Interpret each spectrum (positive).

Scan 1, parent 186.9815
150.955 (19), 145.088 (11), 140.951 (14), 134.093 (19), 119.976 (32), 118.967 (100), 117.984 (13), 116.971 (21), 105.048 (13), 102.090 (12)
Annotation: Formula candidates: C5H3N2O4S+ 0.09. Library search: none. RT = 8.7 min

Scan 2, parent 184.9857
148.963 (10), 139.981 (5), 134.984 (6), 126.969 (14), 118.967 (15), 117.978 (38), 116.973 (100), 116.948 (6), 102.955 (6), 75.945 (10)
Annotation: Likely inorganic or metal-containing ion. RT = 8.9 min

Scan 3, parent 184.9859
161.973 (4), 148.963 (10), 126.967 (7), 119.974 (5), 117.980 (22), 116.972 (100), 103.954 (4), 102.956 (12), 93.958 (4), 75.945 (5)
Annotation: Likely inorganic or metal-containing ion. RT = 8.8 min

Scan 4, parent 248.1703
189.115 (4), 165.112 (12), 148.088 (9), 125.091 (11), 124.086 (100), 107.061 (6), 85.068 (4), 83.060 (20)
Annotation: The ion is C12H19N6+. What was isolated is the M+1 isotope of that ion. RT = 8.6 min

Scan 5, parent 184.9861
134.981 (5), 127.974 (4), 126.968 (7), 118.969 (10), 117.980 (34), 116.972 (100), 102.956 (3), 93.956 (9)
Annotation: Likely inorganic or metal-containing ion. RT = 8.8 min

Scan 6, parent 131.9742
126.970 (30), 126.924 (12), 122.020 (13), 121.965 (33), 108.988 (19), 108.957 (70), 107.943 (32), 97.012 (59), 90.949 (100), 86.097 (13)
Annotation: Likely inorganic or metal-containing ion. This scan alone may not settle the call. RT = 8.9 min

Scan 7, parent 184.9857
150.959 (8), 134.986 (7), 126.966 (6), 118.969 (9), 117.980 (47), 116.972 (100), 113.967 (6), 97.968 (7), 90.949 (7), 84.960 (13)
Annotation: Likely inorganic or metal-containing ion. This scan alone may not settle the call. RT = 8.9 min

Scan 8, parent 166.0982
166.096 (19, C8H12N3O+ precursor), 148.087 (11, C8H10N3+ loss of H2O), 147.073 (8), 125.080 (19), 124.087 (100, C6H10N3+ loss of C2H2O), 123.084 (10), 120.083 (8), 107.060 (7, C6H7N2+ loss of C2H5NO), 83.061 (28, C4H7N2+ loss of C4H5NO), 80.048 (11, C5H6N+ loss of C3H6N2O)
Annotation: Likely formula C8H11N3O ([M+H]+, ion C8H12N3O+). This scan alone may not settle the call. RT = 8.4 min.
Chance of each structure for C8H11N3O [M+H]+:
- N-(2,5-dimethylpyrimidin-4-yl)acetamide, CC(=O)Nc1nc(C)ncc1C (in silico) 7%
- CC(=O)Nc1cnc(C)nc1C (in silico) 3%
- CC(=O)Nc1nc(C)cnc1C (in silico) 3%
- other 87%

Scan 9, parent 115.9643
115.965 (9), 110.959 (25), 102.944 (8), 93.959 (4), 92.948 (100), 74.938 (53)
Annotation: Likely inorganic or metal-containing ion. RT = 8.8 min

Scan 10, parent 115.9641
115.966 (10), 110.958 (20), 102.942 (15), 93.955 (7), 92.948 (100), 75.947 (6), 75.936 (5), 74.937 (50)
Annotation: Likely inorganic or metal-containing ion. RT = 8.8 min

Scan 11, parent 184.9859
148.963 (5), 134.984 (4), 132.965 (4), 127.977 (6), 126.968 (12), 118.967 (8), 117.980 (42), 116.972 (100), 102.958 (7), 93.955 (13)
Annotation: Likely inorganic or metal-containing ion. RT = 8.8 min

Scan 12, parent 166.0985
166.098 (20, C8H12N3O+ precursor), 148.086 (19, C8H10N3+ loss of H2O), 137.095 (6), 125.084 (16), 124.086 (100, C6H10N3+ loss of C2H2O), 123.091 (8, C7H11N2+ loss of HNCO), 122.087 (7), 121.075 (6, C7H9N2+ loss of CH3NO), 84.044 (14, C4H6NO+ loss of C4H6N2), 83.061 (14, C4H7N2+ loss of C4H5NO)
Annotation: Likely formula C8H11N3O ([M+H]+, ion C8H12N3O+). This scan alone may not settle the call. RT = 8.4 min.
Chance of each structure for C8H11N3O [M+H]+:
- N-(2,5-dimethylpyrimidin-4-yl)acetamide, CC(=O)Nc1nc(C)ncc1C (in silico) 6%
- CC(=O)Nc1cnc(C)nc1C (in silico) 3%
- CC(=O)Nc1nc(C)cnc1C (in silico) 3%
- other 88%

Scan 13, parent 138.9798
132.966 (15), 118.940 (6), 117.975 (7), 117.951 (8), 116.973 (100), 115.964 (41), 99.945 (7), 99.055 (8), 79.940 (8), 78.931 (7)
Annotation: Likely inorganic or metal-containing ion. RT = 8.8 min

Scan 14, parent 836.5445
653.555 (31, C43H73O4+ loss of C3H6NO6P), 652.541 (47), 651.537 (100), 184.075 (64, C12H10NO+), 131.087 (31, C10H11+), 95.086 (24, C7H11+), 93.069 (29, C7H9+), 91.055 (24, C7H7+), 81.070 (26, C6H9+), 79.053 (33, C6H7+)
Annotation: Likely formula C46H78NO10P ([M+H]+, ion C46H79NO10P+). Likely class: Glycerophospholipids. RT = 8.7 min

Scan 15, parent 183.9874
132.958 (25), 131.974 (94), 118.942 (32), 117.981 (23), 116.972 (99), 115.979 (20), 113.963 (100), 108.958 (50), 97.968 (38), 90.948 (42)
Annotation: Likely inorganic or metal-containing ion. RT = 9.0 min

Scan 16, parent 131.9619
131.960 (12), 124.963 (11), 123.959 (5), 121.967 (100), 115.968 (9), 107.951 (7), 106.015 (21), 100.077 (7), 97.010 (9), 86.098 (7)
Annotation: Likely inorganic or metal-containing ion. RT = 8.5 min

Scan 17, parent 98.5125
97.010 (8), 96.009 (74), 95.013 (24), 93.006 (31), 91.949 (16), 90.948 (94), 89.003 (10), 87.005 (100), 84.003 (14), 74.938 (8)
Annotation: No confident formula. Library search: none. RT = 8.9 min

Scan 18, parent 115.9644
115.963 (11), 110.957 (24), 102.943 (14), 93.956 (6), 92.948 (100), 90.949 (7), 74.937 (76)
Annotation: Likely inorganic or metal-containing ion. RT = 8.8 min

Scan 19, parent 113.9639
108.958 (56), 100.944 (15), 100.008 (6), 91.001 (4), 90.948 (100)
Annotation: Likely inorganic or metal-containing ion. RT = 8.9 min

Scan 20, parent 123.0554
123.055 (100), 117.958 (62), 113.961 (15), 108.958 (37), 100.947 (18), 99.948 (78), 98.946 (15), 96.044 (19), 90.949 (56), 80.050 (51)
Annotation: The ion is C6H7N2O+. This scan alone may not settle the call. Some main peaks are unassigned, so the spectrum may be mixed. RT = 8.9 min

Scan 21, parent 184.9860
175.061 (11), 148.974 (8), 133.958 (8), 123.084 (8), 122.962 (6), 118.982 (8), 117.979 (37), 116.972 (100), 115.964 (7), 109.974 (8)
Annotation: Likely inorganic or metal-containing ion. This scan alone may not settle the call. RT = 8.3 min

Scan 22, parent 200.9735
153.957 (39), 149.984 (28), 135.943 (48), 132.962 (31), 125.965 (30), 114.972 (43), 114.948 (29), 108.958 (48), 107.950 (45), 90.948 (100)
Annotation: Precursor loses C3H2O3 to 114.972. No confident formula. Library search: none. RT = 9.0 min

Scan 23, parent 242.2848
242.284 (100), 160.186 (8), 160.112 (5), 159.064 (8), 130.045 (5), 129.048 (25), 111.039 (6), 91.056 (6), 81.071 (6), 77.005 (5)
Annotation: The ion is C16H36N+. This scan alone may not settle the call. RT = 8.7 min

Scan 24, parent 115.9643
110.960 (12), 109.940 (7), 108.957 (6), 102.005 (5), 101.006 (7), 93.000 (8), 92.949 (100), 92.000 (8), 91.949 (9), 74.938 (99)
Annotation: Likely inorganic or metal-containing ion. RT = 8.9 min

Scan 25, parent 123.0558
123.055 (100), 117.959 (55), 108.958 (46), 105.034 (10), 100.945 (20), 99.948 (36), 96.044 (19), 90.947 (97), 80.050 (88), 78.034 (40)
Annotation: The ion is C6H7N2O+. This scan alone may not settle the call. RT = 8.9 min

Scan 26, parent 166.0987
166.099 (31, C8H12N3O+ precursor), 148.086 (31, C8H10N3+ loss of H2O), 124.087 (100, C6H10N3+ loss of C2H2O), 121.066 (9), 120.080 (8), 107.063 (23), 106.907 (11), 95.076 (8), 84.078 (9), 83.059 (36)
Annotation: Likely formula C8H11N3O ([M+H]+, ion C8H12N3O+). This scan alone may not settle the call. RT = 8.3 min.
Chance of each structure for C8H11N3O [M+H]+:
- N-(2,5-dimethylpyrimidin-4-yl)acetamide, CC(=O)Nc1nc(C)ncc1C (in silico) 7%
- CC(=O)Nc1cnc(C)nc1C (in silico) 3%
- CC(=O)Nc1nc(C)cnc1C (in silico) 3%
- other 87%

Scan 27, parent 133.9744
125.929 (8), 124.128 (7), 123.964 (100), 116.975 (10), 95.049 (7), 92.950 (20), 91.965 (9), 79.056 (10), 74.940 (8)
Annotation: Likely inorganic or metal-containing ion. This scan alone may not settle the call. RT = 8.6 min

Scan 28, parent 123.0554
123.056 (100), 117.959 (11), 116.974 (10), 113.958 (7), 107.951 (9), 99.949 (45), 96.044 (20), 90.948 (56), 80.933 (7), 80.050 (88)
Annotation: The ion is C6H7N2O+. This scan alone may not settle the call. RT = 9.0 min

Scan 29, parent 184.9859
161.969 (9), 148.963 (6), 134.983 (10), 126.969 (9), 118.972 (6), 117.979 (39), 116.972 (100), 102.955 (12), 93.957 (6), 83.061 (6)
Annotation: Likely inorganic or metal-containing ion. This scan alone may not settle the call. RT = 8.8 min

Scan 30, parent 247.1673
247.171 (8), 204.104 (3), 189.117 (5), 165.112 (6), 148.085 (10), 125.093 (10), 124.088 (100, C6H10N3+ loss of C6H9N3), 83.062 (5, C4H7N2+ loss of C8H12N4)
Annotation: The ion is C12H19N6+. This scan alone may not settle the call. RT = 8.8 min

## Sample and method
MS platform: maXis
Study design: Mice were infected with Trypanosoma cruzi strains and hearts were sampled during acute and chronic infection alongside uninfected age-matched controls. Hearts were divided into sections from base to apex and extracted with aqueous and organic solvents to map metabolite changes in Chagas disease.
This injection: run type: blank
Study: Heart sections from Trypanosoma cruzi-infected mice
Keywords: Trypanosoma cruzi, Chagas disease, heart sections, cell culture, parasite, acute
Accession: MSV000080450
